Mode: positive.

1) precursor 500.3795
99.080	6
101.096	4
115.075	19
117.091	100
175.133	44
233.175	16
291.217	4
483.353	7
Likely PPG (8), CC(O)COC(C)COC(C)COC(C)COC(C)COC(C)COC(C)COC(C)CO (C24H50O9, [M+NH4]+). Likely class: Organooxygen compounds. Confidence 0.77. Eluted at 472 s.
Possible structures for C24H50O9 [M+NH4]+ (probability): PPG (8), CC(O)COC(C)COC(C)COC(C)COC(C)COC(C)COC(C)COC(C)CO (77%); OCCCOCCCOCCCOCCCOCCCOCCCOCCCOCCCO (5%); CC(O)COC(C)COC(C)COC(C)COCC(C)OCC(C)OCC(C)OCC(C)O (4%); other (14%)
Assigned peaks: 483.353 C24H51O9+ (NH3 lost); 233.175 C12H25O4+; 175.133 C9H19O3+; 117.091 C6H13O2+; 115.075 C6H11O2+; 101.096 C6H13O+; 99.080 C6H11O+

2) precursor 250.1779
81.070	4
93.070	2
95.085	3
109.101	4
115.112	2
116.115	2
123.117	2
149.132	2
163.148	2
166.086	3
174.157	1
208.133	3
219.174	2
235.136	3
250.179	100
Tentatively 13-aminotridec-8-enoic acid, NCCCCC=CCCCCCCC(=O)O or a related isomer (C13H25NO2, [M+Na]+). Likely class: Fatty Acyls. Another ion of the same compound would help confirm this. Confidence 0.62. Eluted at 485 s.
Assigned peaks: 250.179 C13H25NNaO2+ (precursor); 163.148 C12H19+ (CH6NNaO2 lost); 149.132 C11H17+ (C2H8NNaO2 lost); 123.117 C9H15+ (C4H10NNaO2 lost); 115.112 C7H15O+ (C6H10NNaO lost); 109.101 C8H13+ (C5H12NNaO2 lost); 95.085 C7H11+ (C6H14NNaO2 lost); 93.070 C7H9+ (C6H16NNaO2 lost); 81.070 C6H9+ (C7H16NNaO2 lost)

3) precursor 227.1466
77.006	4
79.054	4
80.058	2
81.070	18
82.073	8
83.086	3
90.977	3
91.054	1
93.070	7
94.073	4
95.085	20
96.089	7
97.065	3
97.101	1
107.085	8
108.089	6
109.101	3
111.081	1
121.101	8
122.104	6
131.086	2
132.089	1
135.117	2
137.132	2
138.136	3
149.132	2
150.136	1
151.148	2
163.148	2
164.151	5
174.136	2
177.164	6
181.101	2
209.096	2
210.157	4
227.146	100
Best ion formula, uncertain: C13H23OS+. Confidence 0.56. Eluted at 487 s.
Assigned peaks: 227.146 C13H23OS+ (precursor); 177.164 C13H21+ (H2OS lost); 163.148 C12H19+ (CH4OS lost); 151.148 C11H19+ (C2H4OS lost); 149.132 C11H17+ (C2H6OS lost); 137.132 C10H17+ (C3H6OS lost); 135.117 C10H15+ (C3H8OS lost); 131.086 C10H11+ (C3H12OS lost); 121.101 C9H13+ (C4H10OS lost); 111.081 C7H11O+ (C6H12S lost); 109.101 C8H13+ (C5H10OS lost); 107.085 C8H11+ (C5H12OS lost); 97.101 C7H13+ (C6H10OS lost); 97.065 C6H9O+ (C7H14S lost); 95.085 C7H11+ (C6H12OS lost); 93.070 C7H9+ (C6H14OS lost); 91.054 C7H7+ (C6H16OS lost); 83.086 C6H11+ (C7H12OS lost); 81.070 C6H9+ (C7H14OS lost); 79.054 C6H7+ (C7H16OS lost); 77.006 C2H5OS+ (C11H18 lost)

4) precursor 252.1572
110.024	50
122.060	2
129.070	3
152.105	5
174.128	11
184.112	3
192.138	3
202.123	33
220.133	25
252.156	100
Best ion formula, uncertain: C12H23NNaO3+. Another ion of the same compound would help confirm this. Eluted at 473 s.

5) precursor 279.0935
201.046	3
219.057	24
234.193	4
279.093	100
Best ion formula, uncertain: C18H16OP+. This scan alone may not settle the call. Eluted at 506 s.

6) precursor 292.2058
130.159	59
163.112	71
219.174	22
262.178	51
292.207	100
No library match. No confident formula. By mass alone: 130.159 C8H20N+. Eluted at 516 s.

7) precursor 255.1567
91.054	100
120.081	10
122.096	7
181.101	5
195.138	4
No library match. No confident formula. By mass alone: 122.096 C8H12N+, 120.081 C8H10N+. Eluted at 515 s.

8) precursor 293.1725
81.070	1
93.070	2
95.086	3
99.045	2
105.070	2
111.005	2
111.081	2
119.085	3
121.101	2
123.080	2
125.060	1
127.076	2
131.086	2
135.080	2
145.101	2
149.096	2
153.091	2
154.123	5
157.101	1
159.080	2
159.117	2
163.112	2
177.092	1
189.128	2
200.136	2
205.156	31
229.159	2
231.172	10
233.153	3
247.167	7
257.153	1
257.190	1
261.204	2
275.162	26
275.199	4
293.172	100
Likely formula C15H26O4 ([M+Na]+, ion C15H26NaO4+). Confidence 0.78. Eluted at 463 s.
Assigned peaks: 293.172 C15H26NaO4+ (precursor); 275.162 C15H24NaO3+ (H2O lost); 247.167 C14H24NaO2+ (CH2O2 lost); 233.153 C15H21O2+ (H5NaO2 lost); 231.172 C14H24NaO+ (CH2O3 lost); 205.156 C12H22NaO+ (C3H4O3 lost); 189.128 C13H17O+ (C2H9NaO3 lost); 163.112 C11H15O+ (C4H11NaO3 lost); 159.117 C12H15+ (C3H11NaO4 lost); 159.080 C11H11O+ (C4H15NaO3 lost); 157.101 C12H13+ (C3H13NaO4 lost); 153.091 C9H13O2+ (C6H13NaO2 lost); 149.096 C10H13O+ (C5H13NaO3 lost); 145.101 C11H13+ (C4H13NaO4 lost); 135.080 C9H11O+ (C6H15NaO3 lost); 131.086 C10H11+ (C5H15NaO4 lost); 127.076 C7H11O2+ (C8H15NaO2 lost); 125.060 C7H9O2+ (C8H17NaO2 lost); 123.080 C8H11O+ (C7H15NaO3 lost); 121.101 C9H13+ (C6H13NaO4 lost); 119.085 C9H11+ (C6H15NaO4 lost); 111.081 C7H11O+ (C8H15NaO3 lost); 111.005 C3H4NaO3+ (C12H22O lost); 105.070 C8H9+ (C7H17NaO4 lost); 99.045 C5H7O2+ (C10H19NaO2 lost); 95.086 C7H11+ (C8H15NaO4 lost); 93.070 C7H9+; 81.070 C6H9+

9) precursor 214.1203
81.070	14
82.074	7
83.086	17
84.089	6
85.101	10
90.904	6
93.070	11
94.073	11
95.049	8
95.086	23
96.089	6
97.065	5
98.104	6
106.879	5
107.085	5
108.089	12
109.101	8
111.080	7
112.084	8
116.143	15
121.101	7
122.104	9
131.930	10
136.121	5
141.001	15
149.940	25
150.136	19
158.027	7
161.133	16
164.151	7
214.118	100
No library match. No confident formula. Neutral losses: H3PO4 to 116.143. By mass alone: 161.133 C12H17+, 121.101 C9H13+, 116.143 C7H18N+, 111.080 C7H11O+, 109.101 C8H13+, 107.085 C8H11+, 97.065 C6H9O+, 95.086 C7H11+, 95.049 C6H7O+, 93.070 C7H9+, 85.101 C6H13+, 83.086 C6H11+, 81.070 C6H9+. Eluted at 471 s.

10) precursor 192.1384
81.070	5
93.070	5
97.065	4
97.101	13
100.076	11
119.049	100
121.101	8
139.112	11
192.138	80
Tentatively DEET, CCN(CC)C(=O)c1cccc(C)c1 (C12H17NO, [M+H]+). Likely class: Benzene and substituted derivatives. Confidence 0.58. Eluted at 457 s.
Possible structures for C12H17NO [M+H]+ (probability): DEET, CCN(CC)C(=O)c1cccc(C)c1 (58%); N,N-diethyl-4-methylbenzamide, CCN(CC)C(=O)c1ccc(C)cc1 (6%); N,N-diethyl-2-methylbenzamide, CCN(CC)C(=O)c1ccccc1C (4%); other (32%)
Assigned peaks: 192.138 C12H18NO+ (precursor); 139.112 C9H15O+ (C3H3N lost); 121.101 C9H13+ (C3H5NO lost); 119.049 C8H7O+ (C4H11N lost); 100.076 C5H10NO+ (C7H8 lost); 97.101 C7H13+ (C5H5NO lost); 97.065 C6H9O+ (C6H9N lost); 93.070 C7H9+ (C5H9NO lost); 81.070 C6H9+ (C6H9NO lost)

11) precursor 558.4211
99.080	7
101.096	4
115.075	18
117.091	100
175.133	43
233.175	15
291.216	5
Tentatively PPG (9), CC(O)COC(C)COC(C)COC(C)COC(C)COC(C)COC(C)COC(C)COC(C)CO (C27H56O10, [M+NH4]+). Likely class: Organooxygen compounds. Confidence 0.67. Eluted at 512 s.
Possible structures for C27H56O10 [M+NH4]+ (probability): PPG (9), CC(O)COC(C)COC(C)COC(C)COC(C)COC(C)COC(C)COC(C)COC(C)CO (67%); other (33%)
Assigned peaks: 291.216 C15H31O5+; 233.175 C12H25O4+; 175.133 C9H19O3+; 117.091 C6H13O2+; 115.075 C6H11O2+; 101.096 C6H13O+; 99.080 C6H11O+

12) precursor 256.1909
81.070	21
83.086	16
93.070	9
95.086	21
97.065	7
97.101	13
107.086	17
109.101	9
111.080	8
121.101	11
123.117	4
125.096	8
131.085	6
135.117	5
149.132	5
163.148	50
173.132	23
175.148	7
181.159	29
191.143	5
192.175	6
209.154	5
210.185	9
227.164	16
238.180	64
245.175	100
Composition C14H26NO3+; not identified further. Confidence 1.00. Eluted at 480 s.
Assigned peaks: 238.180 C14H24NO2+ (H2O lost); 227.164 C13H23O3+ (CH3N lost); 210.185 C13H24NO+ (CH2O2 lost); 209.154 C13H21O2+ (CH5NO lost); 192.175 C13H22N+ (CH2O2 + H2O lost); 191.143 C13H19O+ (CH7NO2 lost); 181.159 C12H21O+ (C2H5NO2 lost); 175.148 C13H19+ (CH7NO3 lost); 173.132 C13H17+ (CH9NO3 lost); 163.148 C12H19+ (C2H7NO3 lost); 149.132 C11H17+ (C3H9NO3 lost); 135.117 C10H15+ (C4H11NO3 lost); 131.085 C10H11+ (C4H15NO3 lost); 125.096 C8H13O+ (C6H13NO2 lost); 123.117 C9H15+ (C5H11NO3 lost); 121.101 C9H13+ (C5H13NO3 lost); 111.080 C7H11O+ (C7H15NO2 lost); 109.101 C8H13+ (C6H13NO3 lost); 107.086 C8H11+ (C6H15NO3 lost); 97.101 C7H13+ (C7H13NO3 lost); 97.065 C6H9O+ (C8H17NO2 lost); 95.086 C7H11+ (C7H15NO3 lost); 93.070 C7H9+ (C7H17NO3 lost); 83.086 C6H11+ (C8H15NO3 lost); 81.070 C6H9+ (C8H17NO3 lost)

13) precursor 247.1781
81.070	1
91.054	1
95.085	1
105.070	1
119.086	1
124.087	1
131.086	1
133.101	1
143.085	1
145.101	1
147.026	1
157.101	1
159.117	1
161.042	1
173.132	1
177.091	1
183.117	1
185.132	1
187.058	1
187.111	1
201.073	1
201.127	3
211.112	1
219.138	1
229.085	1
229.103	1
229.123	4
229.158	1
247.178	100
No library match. No confident formula. By mass alone: 95.085 C7H11+, 81.070 C6H9+. Eluted at 511 s.

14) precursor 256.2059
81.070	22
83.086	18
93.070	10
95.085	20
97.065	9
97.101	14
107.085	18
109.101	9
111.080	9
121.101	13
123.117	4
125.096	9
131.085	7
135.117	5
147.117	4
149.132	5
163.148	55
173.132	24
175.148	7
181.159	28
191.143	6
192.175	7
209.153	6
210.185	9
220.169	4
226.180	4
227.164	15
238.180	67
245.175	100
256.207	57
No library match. No confident formula. By mass alone: 173.132 C13H17+, 163.148 C12H19+, 149.132 C11H17+, 131.085 C10H11+, 121.101 C9H13+, 109.101 C8H13+, 107.085 C8H11+, 97.101 C7H13+, 95.085 C7H11+, 93.070 C7H9+, 83.086 C6H11+, 81.070 C6H9+. Eluted at 478 s.

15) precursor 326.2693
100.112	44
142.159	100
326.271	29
Composition C19H36NO3+; not identified further. This scan alone may not settle the call. Confidence 0.92. Eluted at 461 s.
Assigned peaks: 326.271 C19H36NO3+ (precursor); 142.159 C9H20N+ (C10H16O3 lost); 100.112 C6H14N+

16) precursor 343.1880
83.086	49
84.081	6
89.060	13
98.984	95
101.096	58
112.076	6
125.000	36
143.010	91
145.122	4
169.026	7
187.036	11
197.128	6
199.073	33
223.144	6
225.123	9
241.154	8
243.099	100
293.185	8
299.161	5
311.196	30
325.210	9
Tentatively bis(2-butoxyethyl) 2-hydroxyethyl phosphate, CCCCOCCOP(=O)(OCCO)OCCOCCCC (C14H31O7P, [M+H]+). Likely class: Organic phosphoric acids and derivatives. Confidence 0.62. Eluted at 493 s.
Possible structures for C14H31O7P [M+H]+ (probability): bis(2-butoxyethyl) 2-hydroxyethyl phosphate, CCCCOCCOP(=O)(OCCO)OCCOCCCC (62%); CCCCOCCOCCOP(=O)(O)OCCOCCCC (in silico) (5%); other (33%)
Assigned peaks: 299.161 C12H28O6P+ (C2H4O lost); 243.099 C8H20O6P+ (C6H12O lost); 199.073 C6H16O5P+ (C8H16O2 lost); 187.036 C4H12O6P+ (C10H20O lost); 169.026 C4H10O5P+ (C10H22O2 lost); 145.122 C8H17O2+ (C6H15O5P lost); 143.010 C2H8O5P+; 125.000 C2H6O4P+; 101.096 C6H13O+; 98.984 H4O4P+; 89.060 C4H9O2+; 83.086 C6H11+

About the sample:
Source given for the study: environmental samples
Instrument: Q Exactive
Preparation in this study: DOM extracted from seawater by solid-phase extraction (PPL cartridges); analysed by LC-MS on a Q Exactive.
This injection: material: coral reef seawater dissolved organic matter; setting: coral reef; extract: solid-phase extraction (PPL); method: Q Exactive LC-MS
Title: DOM - Curacao Coral Reef
MassIVE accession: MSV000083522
